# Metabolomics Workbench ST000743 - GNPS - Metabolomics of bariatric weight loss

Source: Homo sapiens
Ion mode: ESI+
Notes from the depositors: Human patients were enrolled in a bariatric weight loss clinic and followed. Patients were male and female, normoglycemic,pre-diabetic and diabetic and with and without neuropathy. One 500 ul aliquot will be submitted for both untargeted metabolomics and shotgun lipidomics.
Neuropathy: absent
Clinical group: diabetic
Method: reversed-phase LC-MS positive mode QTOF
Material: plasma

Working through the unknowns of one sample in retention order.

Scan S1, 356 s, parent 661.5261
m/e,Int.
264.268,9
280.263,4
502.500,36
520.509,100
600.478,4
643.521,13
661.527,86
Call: Probably PE-Cer 34:1;O2, C36H73N2O6P, as [M+H]+. (p = 0.73).
Peak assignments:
264.268 C18H34N+
502.500 C34H64NO+
520.509 C34H66NO2+
600.478 C34H67NO5P+
661.527 precursor

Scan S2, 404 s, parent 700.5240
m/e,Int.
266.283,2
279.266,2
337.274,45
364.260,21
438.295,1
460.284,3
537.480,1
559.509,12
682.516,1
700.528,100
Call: Tentatively the lipid PE O-34:3 (C39H74NO7P, [M+H]+). (p = 0.58).
Peak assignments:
279.266 C19H35O+
337.274 C21H37O3+
364.260 C18H39NO4P+
460.284 C23H43NO6P+
559.509 C37H67O3+
700.528 precursor

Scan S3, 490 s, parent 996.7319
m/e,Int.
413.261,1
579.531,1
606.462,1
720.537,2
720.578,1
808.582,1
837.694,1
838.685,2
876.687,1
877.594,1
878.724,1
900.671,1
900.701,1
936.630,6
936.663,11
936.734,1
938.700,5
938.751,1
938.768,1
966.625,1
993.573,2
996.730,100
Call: Composition C54H103NNaO13+; not identified further. Another ion of the same compound would help confirm this.

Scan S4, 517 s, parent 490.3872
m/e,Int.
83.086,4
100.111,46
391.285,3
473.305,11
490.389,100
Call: Ion C30H52NO4+, likely [M+H]+ of C30H51NO4; structure open. (p = 0.86).
Peak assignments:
83.086 C6H11+
100.111 C6H14N+
391.285 C24H39O4+
490.389 precursor

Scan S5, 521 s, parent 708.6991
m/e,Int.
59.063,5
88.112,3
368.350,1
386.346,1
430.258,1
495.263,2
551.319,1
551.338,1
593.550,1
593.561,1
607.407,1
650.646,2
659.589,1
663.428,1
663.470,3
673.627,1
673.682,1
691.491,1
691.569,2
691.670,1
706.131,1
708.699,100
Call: Neutral losses: NH3 to 691.670. Fragments with one fitting formula: 88.112 C5H14N+.

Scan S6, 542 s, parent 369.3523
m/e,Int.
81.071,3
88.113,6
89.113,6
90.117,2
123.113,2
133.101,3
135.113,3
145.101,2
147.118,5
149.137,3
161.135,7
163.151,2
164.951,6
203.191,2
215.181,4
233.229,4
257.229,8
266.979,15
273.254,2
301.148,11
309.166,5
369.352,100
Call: Tentative composition C27H45+. A better scan would help confirm this.

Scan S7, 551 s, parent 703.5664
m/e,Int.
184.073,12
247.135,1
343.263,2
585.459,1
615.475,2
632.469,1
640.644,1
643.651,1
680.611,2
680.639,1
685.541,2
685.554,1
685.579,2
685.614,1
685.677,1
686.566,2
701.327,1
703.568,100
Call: Tentative formulas, best first: C47H75O4+ (41% of fragment height).

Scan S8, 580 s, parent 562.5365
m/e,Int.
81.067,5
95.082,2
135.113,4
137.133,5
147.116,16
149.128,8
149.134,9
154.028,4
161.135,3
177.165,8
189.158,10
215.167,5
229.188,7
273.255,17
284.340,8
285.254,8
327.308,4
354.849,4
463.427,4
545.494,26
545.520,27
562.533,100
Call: Fragments with one fitting formula: 149.128 C6H17N2O2+, 137.133 C10H17+, 135.113 C5H15N2O2+.

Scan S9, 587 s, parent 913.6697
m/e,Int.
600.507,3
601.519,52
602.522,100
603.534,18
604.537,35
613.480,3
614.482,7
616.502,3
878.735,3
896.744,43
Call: Tentative composition C57H94KO6+.
Peak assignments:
601.519 C39H69O4+
602.522 C39H70O4+•
603.534 C39H71O4+
604.537 C41H73K+•

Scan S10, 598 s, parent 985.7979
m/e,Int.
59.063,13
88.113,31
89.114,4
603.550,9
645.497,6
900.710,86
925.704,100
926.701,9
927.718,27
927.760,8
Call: Composition C63H105N2O6+; not identified further. Another ion of the same compound would help confirm this. (p = 0.96).
Peak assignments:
88.113 C5H14N+
603.550 C43H71O+
645.497 C42H65N2O3+
900.710 C58H94NO6+
927.718 C59H95N2O6+

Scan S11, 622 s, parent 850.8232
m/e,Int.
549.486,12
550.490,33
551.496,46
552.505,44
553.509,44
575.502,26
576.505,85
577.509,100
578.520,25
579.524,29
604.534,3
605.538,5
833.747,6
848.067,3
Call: Tentative composition C54H108NO5+. The call may need more than this one scan.

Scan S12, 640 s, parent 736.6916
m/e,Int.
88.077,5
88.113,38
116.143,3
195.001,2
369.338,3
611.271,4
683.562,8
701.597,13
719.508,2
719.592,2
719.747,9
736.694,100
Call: Fragments with one fitting formula: 116.143 C7H18N+, 88.113 C5H14N+.

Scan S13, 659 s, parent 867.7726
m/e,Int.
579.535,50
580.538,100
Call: Tentative composition C55H104NaO5+.
Peak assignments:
579.535 C37H71O4+
